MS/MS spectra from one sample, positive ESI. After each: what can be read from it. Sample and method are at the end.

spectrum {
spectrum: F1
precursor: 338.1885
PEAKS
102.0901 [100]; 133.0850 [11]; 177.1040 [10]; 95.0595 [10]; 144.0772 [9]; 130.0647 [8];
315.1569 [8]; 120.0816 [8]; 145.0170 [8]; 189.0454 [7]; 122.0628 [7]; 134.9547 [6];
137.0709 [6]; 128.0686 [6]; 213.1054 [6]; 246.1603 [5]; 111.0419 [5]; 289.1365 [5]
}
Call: Formula candidates: C17H28N3O2S+ (score 0.09, explains 87%). Retention time: 5.2 min.

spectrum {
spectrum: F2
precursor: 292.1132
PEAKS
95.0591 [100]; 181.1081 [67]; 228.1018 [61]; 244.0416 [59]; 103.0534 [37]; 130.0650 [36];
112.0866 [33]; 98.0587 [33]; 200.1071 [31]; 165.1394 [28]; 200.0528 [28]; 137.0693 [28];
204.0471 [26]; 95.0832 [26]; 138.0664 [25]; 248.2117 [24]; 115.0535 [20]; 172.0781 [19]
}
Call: Fragments with one fitting formula: 165.1394 C10H17N2+. Retention time: 5.2 min.

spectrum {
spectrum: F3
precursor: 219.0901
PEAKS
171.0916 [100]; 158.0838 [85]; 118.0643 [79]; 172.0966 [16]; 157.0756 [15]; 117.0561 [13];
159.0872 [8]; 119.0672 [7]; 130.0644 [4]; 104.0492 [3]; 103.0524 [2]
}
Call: Tentative composition C15H11N2+. Retention time: 4.7 min.

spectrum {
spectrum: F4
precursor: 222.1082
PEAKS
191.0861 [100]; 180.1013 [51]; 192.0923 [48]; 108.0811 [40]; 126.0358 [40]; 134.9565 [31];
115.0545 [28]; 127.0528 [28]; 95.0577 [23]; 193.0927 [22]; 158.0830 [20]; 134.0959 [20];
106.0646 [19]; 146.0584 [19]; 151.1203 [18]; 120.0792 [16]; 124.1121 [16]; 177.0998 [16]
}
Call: Fragments with one fitting formula: 124.1121 C8H14N+, 108.0811 C7H10N+. Retention time: 4.9 min.

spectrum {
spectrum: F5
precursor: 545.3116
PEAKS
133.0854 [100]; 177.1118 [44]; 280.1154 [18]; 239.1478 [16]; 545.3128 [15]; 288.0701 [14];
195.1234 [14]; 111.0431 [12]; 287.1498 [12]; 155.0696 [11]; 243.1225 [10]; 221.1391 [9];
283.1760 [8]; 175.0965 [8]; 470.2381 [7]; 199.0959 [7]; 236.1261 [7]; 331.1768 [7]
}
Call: Formula candidates: C24H49O13+ (score 0.40, explains 93%). Retention time: 5.6 min.

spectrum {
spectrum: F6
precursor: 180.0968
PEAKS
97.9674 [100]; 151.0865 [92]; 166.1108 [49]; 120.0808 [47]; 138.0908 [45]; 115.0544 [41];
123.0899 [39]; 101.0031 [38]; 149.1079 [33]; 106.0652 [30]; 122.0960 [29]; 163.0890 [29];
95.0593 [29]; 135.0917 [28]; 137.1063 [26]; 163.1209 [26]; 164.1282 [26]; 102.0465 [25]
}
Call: Unassigned. Retention time: 3.8 min.

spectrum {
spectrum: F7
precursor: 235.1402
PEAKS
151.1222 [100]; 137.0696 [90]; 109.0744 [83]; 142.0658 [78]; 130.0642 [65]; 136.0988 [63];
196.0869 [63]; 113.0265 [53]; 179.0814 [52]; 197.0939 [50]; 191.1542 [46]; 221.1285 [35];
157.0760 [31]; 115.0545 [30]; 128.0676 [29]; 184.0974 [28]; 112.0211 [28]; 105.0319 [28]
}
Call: Tentative composition C11H20N2NaO2+. Another ion of the same compound would help confirm this. Retention time: 5.0 min.
Fragment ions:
  151.1222: C9H15N2+ (loss of C2H5NaO2)
  130.0642: C9H8N+
  128.0676: C4H11NNaO2+
  115.0545: C9H7+

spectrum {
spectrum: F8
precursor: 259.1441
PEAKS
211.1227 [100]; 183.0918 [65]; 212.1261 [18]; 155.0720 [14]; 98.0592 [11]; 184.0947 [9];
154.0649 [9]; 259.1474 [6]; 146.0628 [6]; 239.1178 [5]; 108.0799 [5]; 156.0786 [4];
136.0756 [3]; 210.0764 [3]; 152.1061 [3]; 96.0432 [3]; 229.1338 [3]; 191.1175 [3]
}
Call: Formula candidates: C15H19N2O2+ (score 0.16, explains 84%). Retention time: 4.8 min.

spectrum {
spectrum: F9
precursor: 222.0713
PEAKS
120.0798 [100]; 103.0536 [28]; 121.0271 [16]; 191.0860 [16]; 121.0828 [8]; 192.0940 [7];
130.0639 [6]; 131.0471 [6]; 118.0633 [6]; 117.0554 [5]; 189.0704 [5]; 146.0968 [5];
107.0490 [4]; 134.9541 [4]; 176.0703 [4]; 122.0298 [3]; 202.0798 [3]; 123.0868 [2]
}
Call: Ion C11H12NO4+, likely [M+H]+ of C11H11NO4; structure open. Retention time: 5.3 min.
Fragment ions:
  131.0471: C9H7O+ (loss of C2H5NO3)
  130.0639: C9H8N+ (loss of C2H4O4)
  121.0271: C7H5O2+
  120.0798: C8H10N+
  118.0633: C8H8N+
  117.0554: C5H9O3+
  107.0490: C7H7O+
  103.0536: C8H7+

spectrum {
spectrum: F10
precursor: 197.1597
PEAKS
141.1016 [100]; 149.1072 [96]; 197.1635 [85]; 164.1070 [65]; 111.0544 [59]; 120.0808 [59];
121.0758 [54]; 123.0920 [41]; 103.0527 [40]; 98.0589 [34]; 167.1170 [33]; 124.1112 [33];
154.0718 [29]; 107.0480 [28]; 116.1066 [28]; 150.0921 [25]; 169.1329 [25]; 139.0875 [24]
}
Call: Not annotated. Retention time: 4.2 min.

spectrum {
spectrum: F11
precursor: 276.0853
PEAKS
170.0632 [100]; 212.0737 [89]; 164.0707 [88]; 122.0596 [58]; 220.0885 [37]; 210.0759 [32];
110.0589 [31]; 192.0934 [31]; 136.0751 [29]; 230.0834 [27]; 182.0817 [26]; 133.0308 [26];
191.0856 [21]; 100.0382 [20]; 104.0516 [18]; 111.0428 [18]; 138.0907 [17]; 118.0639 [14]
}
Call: Formula candidates: C11H18NO5S+ (score 0.12, explains 82%). Retention time: 4.1 min.

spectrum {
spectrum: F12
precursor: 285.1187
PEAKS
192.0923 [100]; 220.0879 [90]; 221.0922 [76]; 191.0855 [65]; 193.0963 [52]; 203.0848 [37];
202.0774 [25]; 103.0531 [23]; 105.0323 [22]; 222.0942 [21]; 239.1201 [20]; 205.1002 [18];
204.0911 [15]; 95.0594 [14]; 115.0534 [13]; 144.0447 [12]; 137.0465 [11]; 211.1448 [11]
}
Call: Reads as calcium adduct ion (CaC13H25O2S+). Retention time: 4.4 min.

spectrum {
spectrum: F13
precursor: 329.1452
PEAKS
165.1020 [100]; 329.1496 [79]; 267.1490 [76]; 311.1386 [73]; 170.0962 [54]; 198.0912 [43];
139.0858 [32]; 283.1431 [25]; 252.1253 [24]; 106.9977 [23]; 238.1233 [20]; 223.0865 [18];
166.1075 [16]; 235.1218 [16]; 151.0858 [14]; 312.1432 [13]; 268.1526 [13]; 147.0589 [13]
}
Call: Ion C18H21N2O4+, likely [M+H]+ of C18H20N2O4; structure open. This scan alone may not settle the call. Retention time: 5.0 min.
Fragment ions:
  329.1496: C18H21N2O4+ (precursor)
  311.1386: C18H19N2O3+ (loss of H2O)
  283.1431: C17H19N2O2+ (loss of CH2O2)
  267.1490: C17H19N2O+ (loss of CH2O3)
  238.1233: C16H16NO+ (loss of C2H5NO3)
  235.1218: C16H15N2+ (loss of C2H6O4)
  223.0865: C14H11N2O+
  198.0912: C13H12NO+
  170.0962: C12H12N+
  165.1020: C9H13N2O+
  151.0858: C8H11N2O+
  139.0858: C7H11N2O+

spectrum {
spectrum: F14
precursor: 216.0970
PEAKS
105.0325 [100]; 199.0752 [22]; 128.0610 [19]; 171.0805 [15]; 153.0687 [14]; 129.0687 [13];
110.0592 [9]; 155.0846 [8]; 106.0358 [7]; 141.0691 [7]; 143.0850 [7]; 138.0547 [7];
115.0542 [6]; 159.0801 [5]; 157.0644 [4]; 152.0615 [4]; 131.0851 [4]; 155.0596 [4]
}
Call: Tentative composition C8H14N3O4+. This spectrum alone may not be enough to confirm it. Retention time: 5.4 min.
Fragment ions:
  138.0547: C7H8NO2+ (loss of CH6N2O2)
  110.0592: C6H8NO+
  105.0325: C7H5O+

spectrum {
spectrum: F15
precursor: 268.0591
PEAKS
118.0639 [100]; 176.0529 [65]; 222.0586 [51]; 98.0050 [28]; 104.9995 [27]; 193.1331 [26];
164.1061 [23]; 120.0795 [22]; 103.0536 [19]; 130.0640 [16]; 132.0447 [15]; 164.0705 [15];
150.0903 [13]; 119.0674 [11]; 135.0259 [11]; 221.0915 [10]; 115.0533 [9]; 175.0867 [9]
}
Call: Formula candidates: C12H14NO4S+ (score 0.20, explains 84%). Retention time: 4.4 min.

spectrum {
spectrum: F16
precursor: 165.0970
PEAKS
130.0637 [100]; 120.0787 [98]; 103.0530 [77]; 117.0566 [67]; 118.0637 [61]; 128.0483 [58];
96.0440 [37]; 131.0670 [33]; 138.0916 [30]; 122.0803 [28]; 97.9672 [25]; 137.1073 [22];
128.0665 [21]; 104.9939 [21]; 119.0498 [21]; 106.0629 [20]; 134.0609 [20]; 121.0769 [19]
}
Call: Unassigned. Retention time: 5.3 min.

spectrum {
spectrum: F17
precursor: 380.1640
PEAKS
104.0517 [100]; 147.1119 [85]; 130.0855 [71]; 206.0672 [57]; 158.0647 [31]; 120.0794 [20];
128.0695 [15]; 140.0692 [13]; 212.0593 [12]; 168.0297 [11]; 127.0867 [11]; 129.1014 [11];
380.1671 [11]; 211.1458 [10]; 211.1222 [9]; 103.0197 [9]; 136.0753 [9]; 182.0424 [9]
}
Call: Unassigned. Retention time: 3.8 min.

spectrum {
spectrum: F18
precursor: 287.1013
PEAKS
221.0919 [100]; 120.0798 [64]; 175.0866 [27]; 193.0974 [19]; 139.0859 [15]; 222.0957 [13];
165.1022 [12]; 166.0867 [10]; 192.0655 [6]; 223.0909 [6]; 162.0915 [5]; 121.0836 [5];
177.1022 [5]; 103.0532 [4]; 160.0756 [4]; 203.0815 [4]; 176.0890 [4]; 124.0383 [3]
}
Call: Tentative composition C15H15N2O4+. Retention time: 4.7 min.
Fragment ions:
  221.0919: C11H13N2O3+ (loss of C4H2O)
  192.0655: C10H10NO3+ (loss of C5H5NO)
  175.0866: C10H11N2O+
  166.0867: C9H12NO2+
  162.0915: C10H12NO+
  139.0859: C7H11N2O+
  120.0798: C8H10N+
  103.0532: C8H7+

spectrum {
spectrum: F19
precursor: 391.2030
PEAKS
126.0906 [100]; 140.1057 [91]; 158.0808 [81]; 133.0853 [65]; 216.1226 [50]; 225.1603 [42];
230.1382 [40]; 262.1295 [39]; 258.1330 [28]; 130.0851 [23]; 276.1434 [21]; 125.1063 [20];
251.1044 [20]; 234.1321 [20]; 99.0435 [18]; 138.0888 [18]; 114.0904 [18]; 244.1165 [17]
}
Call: Formula candidates: C21H31N2O3S+ (score 0.16, explains 96%). Retention time: 4.1 min.

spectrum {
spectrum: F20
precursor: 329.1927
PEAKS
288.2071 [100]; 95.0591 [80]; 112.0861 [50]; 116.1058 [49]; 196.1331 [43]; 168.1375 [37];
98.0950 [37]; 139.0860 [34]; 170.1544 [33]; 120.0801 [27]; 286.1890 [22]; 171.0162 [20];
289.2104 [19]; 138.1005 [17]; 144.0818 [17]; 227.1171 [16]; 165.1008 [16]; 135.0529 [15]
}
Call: Mass differences fit HNCO to 286.1890. Fragments with one fitting formula: 98.0950 C6H12N+. Retention time: 4.8 min.

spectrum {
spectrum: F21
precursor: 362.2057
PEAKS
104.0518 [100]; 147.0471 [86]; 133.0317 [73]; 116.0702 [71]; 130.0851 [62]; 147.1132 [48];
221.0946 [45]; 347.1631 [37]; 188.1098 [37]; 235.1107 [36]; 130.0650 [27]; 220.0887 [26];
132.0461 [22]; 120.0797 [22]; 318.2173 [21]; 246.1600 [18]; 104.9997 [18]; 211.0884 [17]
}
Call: Mass differences fit CO2 to 318.2173. Fragments with one fitting formula: 116.0702 C5H10NO2+. Retention time: 4.4 min.

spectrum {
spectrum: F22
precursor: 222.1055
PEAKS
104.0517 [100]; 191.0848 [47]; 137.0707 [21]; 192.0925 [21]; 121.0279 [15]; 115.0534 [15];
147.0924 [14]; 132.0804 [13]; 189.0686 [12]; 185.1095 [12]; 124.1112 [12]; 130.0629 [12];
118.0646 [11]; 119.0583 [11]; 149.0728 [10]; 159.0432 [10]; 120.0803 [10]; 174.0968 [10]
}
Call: No annotation. Retention time: 3.9 min.

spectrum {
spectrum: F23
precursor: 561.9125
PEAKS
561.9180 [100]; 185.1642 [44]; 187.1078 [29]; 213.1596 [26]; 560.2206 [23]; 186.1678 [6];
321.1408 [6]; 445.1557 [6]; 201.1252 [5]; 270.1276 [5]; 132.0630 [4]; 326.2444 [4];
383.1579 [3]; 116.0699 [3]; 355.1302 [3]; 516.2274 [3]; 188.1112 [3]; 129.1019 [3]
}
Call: Fragments with one fitting formula: 132.0630 C5H10NO3+, 116.0699 C5H10NO2+. Retention time: 4.5 min.

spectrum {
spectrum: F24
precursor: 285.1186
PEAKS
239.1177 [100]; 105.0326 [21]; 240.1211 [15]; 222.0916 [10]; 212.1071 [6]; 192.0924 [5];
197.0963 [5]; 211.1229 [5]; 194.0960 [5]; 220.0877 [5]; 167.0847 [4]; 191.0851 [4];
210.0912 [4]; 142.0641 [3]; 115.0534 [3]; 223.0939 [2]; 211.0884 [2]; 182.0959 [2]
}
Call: Reads as calcium adduct ion (CaC13H25O2S+). Retention time: 5.1 min.

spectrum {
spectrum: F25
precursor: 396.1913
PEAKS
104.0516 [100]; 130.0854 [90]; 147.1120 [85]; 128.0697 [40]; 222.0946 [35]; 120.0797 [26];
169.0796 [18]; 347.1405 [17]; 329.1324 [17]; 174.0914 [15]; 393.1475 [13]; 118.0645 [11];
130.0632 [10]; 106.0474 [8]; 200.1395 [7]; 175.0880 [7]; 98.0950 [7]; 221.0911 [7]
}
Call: Ion C19H30N3O4S+, likely [M+H]+ of C19H29N3O4S; structure open. Retention time: 5.0 min.
Fragment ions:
  347.1405: C18H23N2O3S+ (loss of CH7NO)
  329.1324: C18H21N2O2S+ (loss of CH9NO2)
  222.0946: C12H16NOS+
  221.0911: C11H13N2O3+
  175.0880: C7H15N2OS+
  174.0914: C11H12NO+
  169.0796: C8H13N2S+
  147.1120: C6H15N2O2+
  130.0854: C6H12NO2+
  130.0632: C9H8N+
  128.0697: C6H10NO2+
  120.0797: C8H10N+
  118.0645: C8H8N+
  106.0474: C3H8NO3+
  104.0516: C4H10NS+
  98.0950: C6H12N+

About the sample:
Organism or sample type: Photorhabdus or Xenorhabdus
Mass spectrometer: impact
Preparation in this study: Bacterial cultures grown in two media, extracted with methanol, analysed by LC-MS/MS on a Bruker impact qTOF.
Extract: methanol
Method: Bruker impact qTOF LC-MS/MS
Material: bacterial culture extract
Study: PhotoXeno Thai screen
Accession: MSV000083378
